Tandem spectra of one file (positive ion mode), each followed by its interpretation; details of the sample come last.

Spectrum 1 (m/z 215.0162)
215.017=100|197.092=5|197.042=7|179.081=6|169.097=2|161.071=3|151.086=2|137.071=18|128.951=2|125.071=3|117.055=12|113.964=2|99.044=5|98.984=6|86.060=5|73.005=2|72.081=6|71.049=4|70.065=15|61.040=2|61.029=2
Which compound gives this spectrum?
Likely inorganic or metal-containing ion. This scan alone may not settle the call. Confidence 0.78. tR 45 s.

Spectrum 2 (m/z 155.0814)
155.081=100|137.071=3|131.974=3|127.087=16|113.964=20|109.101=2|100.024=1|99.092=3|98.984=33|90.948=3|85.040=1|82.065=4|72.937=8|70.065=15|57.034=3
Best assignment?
The ion is C7H11N2O2+. tR 50 s.

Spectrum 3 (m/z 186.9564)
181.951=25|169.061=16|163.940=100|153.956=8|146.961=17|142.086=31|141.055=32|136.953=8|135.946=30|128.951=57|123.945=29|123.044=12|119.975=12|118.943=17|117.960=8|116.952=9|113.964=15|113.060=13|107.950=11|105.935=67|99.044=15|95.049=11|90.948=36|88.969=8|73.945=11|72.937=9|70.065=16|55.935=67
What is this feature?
Likely inorganic or metal-containing ion. Confidence 0.80. tR 72 s.

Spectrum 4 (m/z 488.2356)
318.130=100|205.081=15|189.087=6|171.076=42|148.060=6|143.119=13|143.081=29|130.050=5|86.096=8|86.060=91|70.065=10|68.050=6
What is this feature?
[M+H]+ of C20H33N5O9; a weak lead is CC(C)CC(NC(=O)CN)C(=O)N1CC(O)CC1C(=O)NCC(=O)NC(CCC(=O)O)C(=O)O or something close to it. Confidence 0.52. tR 74 s.
Structure candidates for C20H33N5O9 [M+H]+, most likely first: 38% CC(C)CC(NC(=O)CN)C(=O)N1CC(O)CC1C(=O)NCC(=O)NC(CCC(=O)O)C(=O)O; 4% CCC(C)C(NC(=O)CN)C(=O)N1CC(O)CC1C(=O)NCC(=O)NC(CCC(=O)O)C(=O)O (in silico); 58% none of these

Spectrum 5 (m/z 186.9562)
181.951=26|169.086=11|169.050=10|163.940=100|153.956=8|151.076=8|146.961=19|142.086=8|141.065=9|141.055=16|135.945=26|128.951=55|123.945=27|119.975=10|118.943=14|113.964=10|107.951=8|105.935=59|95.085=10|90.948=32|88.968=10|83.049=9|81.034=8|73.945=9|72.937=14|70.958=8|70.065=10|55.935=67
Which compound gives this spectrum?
Likely inorganic or metal-containing ion. Confidence 0.80. tR 77 s.

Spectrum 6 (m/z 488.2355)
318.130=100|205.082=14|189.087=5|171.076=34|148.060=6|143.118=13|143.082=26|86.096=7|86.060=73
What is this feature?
[M+H]+ of C20H33N5O9; a weak lead is CC(C)CC(NC(=O)CN)C(=O)N1CC(O)CC1C(=O)NCC(=O)NC(CCC(=O)O)C(=O)O or something close to it. Confidence 0.52. tR 80 s.
Structure candidates for C20H33N5O9 [M+H]+, most likely first: 38% CC(C)CC(NC(=O)CN)C(=O)N1CC(O)CC1C(=O)NCC(=O)NC(CCC(=O)O)C(=O)O; 4% CCC(C)C(NC(=O)CN)C(=O)N1CC(O)CC1C(=O)NCC(=O)NC(CCC(=O)O)C(=O)O (in silico); 58% none of these

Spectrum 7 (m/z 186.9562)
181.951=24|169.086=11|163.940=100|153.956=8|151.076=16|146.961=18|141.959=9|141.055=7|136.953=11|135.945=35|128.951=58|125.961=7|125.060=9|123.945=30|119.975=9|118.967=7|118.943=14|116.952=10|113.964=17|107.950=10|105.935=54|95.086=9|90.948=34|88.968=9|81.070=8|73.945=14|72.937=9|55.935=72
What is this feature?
Likely inorganic or metal-containing ion. Confidence 0.80. tR 83 s.

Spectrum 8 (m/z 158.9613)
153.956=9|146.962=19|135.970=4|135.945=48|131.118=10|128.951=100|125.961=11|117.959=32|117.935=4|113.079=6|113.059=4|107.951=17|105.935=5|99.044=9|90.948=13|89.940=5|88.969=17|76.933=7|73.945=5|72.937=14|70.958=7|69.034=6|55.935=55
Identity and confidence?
Likely inorganic or metal-containing ion. Confidence 0.80. tR 89 s.

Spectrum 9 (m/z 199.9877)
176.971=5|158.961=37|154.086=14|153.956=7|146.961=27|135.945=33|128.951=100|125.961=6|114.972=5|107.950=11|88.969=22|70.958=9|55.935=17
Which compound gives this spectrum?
Likely inorganic or metal-containing ion. Confidence 0.80. tR 90 s.

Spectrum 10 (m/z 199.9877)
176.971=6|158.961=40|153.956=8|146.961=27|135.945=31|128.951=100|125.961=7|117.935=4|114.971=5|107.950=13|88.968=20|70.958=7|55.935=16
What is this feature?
Likely inorganic or metal-containing ion. Confidence 0.80. tR 103 s.

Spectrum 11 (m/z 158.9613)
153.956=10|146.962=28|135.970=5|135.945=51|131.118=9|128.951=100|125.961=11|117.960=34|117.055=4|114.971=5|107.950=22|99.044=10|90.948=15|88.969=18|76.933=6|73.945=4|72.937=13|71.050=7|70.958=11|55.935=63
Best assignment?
Likely inorganic or metal-containing ion. Confidence 0.80. tR 109 s.

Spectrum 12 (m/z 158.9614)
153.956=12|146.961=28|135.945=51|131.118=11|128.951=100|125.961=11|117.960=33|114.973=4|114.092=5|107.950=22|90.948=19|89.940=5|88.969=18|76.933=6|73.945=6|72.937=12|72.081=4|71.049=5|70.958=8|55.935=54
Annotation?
Likely inorganic or metal-containing ion. Confidence 0.80. tR 116 s.

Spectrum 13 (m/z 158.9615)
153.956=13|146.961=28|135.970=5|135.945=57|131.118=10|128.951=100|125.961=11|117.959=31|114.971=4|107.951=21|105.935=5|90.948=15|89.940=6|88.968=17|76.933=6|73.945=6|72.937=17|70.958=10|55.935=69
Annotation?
Likely inorganic or metal-containing ion. Confidence 0.80. tR 123 s.

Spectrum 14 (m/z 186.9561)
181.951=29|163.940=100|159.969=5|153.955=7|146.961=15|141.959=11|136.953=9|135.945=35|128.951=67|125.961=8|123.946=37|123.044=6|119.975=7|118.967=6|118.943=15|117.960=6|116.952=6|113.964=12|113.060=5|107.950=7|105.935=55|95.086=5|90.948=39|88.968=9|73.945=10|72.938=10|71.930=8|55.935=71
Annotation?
Likely inorganic or metal-containing ion. Confidence 0.80. tR 127 s.

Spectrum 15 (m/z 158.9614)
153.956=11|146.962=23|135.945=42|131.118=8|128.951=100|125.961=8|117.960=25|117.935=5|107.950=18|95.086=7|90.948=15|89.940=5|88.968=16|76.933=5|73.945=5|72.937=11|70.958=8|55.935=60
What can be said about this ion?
Likely inorganic or metal-containing ion. Confidence 0.80. tR 133 s.

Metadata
Source: Paenibacillus alvei
Instrument: Q Exactive
Time: 0 days
Method: C18 positive mode Q Exactive
Extract: methanol-water 4:1
Treatment: inoculated with Paenibacillus
Material: spent coffee grounds
Project: Paenibacillus in spent coffee grounds
MassIVE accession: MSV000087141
